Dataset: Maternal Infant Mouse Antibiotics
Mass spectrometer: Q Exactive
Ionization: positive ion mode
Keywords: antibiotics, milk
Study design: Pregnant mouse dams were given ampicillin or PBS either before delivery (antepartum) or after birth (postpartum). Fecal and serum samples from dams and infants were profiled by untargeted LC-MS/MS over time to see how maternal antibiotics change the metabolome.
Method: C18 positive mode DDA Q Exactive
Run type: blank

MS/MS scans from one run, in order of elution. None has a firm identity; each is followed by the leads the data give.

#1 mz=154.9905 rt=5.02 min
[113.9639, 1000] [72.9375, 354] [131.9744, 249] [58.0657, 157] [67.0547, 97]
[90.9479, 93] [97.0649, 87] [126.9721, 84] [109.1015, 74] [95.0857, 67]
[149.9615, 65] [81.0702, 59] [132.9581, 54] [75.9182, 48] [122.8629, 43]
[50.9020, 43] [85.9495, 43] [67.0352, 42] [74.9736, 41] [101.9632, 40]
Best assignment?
Likely iron adduct ion: FeC4H7N2O+.

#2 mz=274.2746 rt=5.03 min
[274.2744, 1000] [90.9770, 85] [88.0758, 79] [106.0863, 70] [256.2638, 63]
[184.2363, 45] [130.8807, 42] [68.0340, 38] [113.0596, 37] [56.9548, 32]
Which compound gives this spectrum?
Ion formula C16H36NO2+; adduct and structure open.

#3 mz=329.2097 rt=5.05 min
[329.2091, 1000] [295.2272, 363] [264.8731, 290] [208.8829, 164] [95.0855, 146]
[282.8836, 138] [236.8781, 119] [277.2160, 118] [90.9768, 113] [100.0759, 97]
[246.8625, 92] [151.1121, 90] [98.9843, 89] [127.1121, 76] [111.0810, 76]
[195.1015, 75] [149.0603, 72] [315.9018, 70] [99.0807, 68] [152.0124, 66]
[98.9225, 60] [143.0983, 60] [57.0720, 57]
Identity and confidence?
Ion formula C19H30NaO3+; adduct and structure open. Another ion of the same compound would help confirm this.

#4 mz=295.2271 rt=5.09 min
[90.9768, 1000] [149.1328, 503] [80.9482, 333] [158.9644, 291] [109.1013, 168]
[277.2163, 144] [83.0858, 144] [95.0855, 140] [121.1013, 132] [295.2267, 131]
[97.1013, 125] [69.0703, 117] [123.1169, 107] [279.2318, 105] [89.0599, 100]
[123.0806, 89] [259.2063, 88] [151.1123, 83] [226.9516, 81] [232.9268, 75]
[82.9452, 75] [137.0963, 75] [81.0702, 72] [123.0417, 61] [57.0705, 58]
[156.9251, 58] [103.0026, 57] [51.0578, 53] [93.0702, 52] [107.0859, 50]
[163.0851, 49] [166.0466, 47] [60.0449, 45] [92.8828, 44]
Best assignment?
Likely formula C18H30O3 ([M+H]+, ion C18H31O3+).

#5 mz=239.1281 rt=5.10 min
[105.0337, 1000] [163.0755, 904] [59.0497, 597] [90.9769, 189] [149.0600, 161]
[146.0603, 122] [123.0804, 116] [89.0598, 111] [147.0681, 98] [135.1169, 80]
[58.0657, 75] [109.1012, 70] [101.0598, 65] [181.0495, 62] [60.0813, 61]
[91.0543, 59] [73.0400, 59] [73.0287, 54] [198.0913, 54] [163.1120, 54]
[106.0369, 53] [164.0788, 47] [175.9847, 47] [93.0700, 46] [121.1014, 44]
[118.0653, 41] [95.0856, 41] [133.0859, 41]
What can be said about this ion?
Ion formula probably C13H19O4+.
Peaks:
- 181.0495 C9H9O4+ (loss of C4H10)
- 163.1120 C11H15O+ (loss of C2H4O3)
- 163.0755 C10H11O2+ (loss of C3H8O2)
- 149.0600 C9H9O2+ (loss of C4H10O2)
- 135.1169 C10H15+
- 133.0859 C6H13O3+
- 123.0804 C8H11O+
- 121.1014 C9H13+
- 109.1012 C8H13+
- 105.0337 C7H5O+
- 101.0598 C5H9O2+
- 95.0856 C7H11+
- 93.0700 C7H9+
- 91.0543 C7H7+
- 89.0598 C4H9O2+
- 73.0287 C3H5O2+
- 59.0497 C3H7O+

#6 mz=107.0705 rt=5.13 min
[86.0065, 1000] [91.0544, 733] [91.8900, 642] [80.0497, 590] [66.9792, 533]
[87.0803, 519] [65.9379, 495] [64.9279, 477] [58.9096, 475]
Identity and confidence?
Likely formula C4H10O3 ([M+H]+, ion C4H11O3+). Much of the strong signal is not assigned to this ion.

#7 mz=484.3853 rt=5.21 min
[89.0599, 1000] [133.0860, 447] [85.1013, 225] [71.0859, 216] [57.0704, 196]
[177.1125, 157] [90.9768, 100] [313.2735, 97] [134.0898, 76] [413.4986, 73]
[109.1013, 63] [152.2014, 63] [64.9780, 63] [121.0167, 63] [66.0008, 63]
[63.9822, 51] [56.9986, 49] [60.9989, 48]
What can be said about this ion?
Tentatively CCCCCCCCCCOCCOCCOCCOCCOCCOCCOCCO or a related isomer (C24H50O8, [M+NH4]+).
Possible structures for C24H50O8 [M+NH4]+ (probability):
- CCCCCCCCCCOCCOCCOCCOCCOCCOCCOCCO (68%)
- something else (32%)
Peaks:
- 177.1125 C8H17O4+
- 133.0860 C6H13O3+
- 109.1013 C8H13+
- 89.0599 C4H9O2+
- 85.1013 C6H13+
- 71.0859 C5H11+
- 57.0704 C4H9+

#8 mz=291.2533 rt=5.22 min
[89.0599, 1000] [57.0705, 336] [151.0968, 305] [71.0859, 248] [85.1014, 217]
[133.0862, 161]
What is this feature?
Tentatively 2-[2-(2-decoxyethoxy)ethoxy]ethanol, CCCCCCCCCCOCCOCCOCCO or a related isomer (C16H34O4, [M+H]+).
Possible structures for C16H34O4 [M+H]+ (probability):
- 2-[2-(2-decoxyethoxy)ethoxy]ethanol, CCCCCCCCCCOCCOCCOCCO (54%)
- 2-[2-(2-decan-2-yloxyethoxy)ethoxy]ethanol, CCCCCCCCC(C)OCCOCCOCCO (4%)
- something else (42%)
Peaks:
- 151.0968 C6H15O4+
- 85.1014 C6H13+
- 71.0859 C5H11+
- 57.0705 C4H9+

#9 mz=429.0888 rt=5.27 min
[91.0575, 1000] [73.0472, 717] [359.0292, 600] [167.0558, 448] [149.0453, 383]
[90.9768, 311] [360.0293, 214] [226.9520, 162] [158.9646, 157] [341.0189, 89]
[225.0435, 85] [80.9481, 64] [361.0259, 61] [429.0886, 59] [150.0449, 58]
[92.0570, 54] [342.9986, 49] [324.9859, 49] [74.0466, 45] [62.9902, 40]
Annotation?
Likely siloxane background ion.

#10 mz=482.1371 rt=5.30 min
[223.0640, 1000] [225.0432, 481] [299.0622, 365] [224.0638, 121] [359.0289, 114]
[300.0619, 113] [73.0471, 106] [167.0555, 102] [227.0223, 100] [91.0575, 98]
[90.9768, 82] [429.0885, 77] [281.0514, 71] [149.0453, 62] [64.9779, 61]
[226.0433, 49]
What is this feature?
Likely siloxane background ion.

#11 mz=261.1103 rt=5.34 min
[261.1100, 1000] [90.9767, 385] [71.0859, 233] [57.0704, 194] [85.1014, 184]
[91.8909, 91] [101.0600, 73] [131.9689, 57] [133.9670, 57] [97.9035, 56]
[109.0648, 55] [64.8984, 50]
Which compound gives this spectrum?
Likely formula C13H18O4 ([M+Na]+, ion C13H18NaO4+). Another ion of the same compound would help confirm this.
Peaks:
- 261.1100 C13H18NaO4+ (precursor)
- 109.0648 C7H9O+
- 101.0600 C5H9O2+
- 85.1014 C6H13+
- 71.0859 C5H11+
- 57.0704 C4H9+

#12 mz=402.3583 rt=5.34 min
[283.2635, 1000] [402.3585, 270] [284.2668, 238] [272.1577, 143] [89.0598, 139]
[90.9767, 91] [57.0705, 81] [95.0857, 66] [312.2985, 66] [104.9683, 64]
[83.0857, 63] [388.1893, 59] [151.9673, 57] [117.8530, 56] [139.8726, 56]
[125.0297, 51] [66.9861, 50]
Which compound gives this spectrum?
Ion formula probably C23H48NO4+.
Peaks:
- 402.3585 C23H48NO4+ (precursor)
- 283.2635 C18H35O2+
- 95.0857 C7H11+
- 83.0857 C6H11+
- 57.0705 C4H9+

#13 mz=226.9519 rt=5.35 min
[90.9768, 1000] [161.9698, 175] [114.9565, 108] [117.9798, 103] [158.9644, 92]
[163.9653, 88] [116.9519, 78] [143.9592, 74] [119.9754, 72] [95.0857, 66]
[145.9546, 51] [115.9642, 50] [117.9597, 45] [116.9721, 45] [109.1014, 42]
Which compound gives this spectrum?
Likely inorganic or metal-containing ion.

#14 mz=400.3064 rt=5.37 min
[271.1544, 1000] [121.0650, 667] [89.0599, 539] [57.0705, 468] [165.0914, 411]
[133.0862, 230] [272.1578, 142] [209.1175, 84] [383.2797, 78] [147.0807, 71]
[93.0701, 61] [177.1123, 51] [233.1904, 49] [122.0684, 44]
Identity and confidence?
[M+NH4]+ of C22H38O5, probably Triton X-45(n=4), CC(C)(C)CC(C)(C)c1ccc(OCCOCCOCCOCCO)cc1.
Possible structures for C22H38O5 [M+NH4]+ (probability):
- Triton X-45(n=4), CC(C)(C)CC(C)(C)c1ccc(OCCOCCOCCOCCO)cc1 (79%)
- something else (21%)
Peaks:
- 383.2797 C22H39O5+ (loss of NH3)
- 271.1544 C14H23O5+
- 209.1175 C12H17O3+
- 165.0914 C10H13O2+
- 147.0807 C10H11O+
- 121.0650 C8H9O+
- 93.0701 C7H9+
- 57.0705 C4H9+

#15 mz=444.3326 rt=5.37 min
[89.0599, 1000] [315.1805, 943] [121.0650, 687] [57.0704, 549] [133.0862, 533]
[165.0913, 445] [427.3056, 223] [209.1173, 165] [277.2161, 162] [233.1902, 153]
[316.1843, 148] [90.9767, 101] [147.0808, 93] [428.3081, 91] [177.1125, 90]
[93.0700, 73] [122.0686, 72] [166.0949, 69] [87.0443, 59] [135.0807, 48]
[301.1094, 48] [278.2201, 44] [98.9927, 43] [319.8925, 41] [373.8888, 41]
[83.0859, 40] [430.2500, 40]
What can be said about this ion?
[M+NH4]+ of C24H42O6, probably CC(C)(C)CC(C)(C)c1ccc(OCCOCCOCCOCCOCCO)cc1. Likely class: Benzene and substituted derivatives.
Possible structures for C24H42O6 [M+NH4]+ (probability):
- CC(C)(C)CC(C)(C)c1ccc(OCCOCCOCCOCCOCCO)cc1 (76%)
- something else (24%)
Peaks:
- 427.3056 C24H43O6+ (loss of NH3)
- 315.1805 C16H27O6+
- 233.1902 C16H25O+
- 209.1173 C12H17O3+
- 165.0913 C10H13O2+
- 147.0808 C10H11O+
- 135.0807 C9H11O+
- 121.0650 C8H9O+
- 93.0700 C7H9+
- 87.0443 C4H7O2+
- 83.0859 C6H11+
- 57.0704 C4H9+

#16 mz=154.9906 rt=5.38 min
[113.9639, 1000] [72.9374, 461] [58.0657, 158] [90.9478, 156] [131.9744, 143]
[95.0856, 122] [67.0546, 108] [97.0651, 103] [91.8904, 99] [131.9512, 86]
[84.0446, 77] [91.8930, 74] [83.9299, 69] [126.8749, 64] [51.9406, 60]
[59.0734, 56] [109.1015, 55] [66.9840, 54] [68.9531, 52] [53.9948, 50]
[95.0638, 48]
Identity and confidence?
Likely iron adduct ion: FeC4H7N2O+.
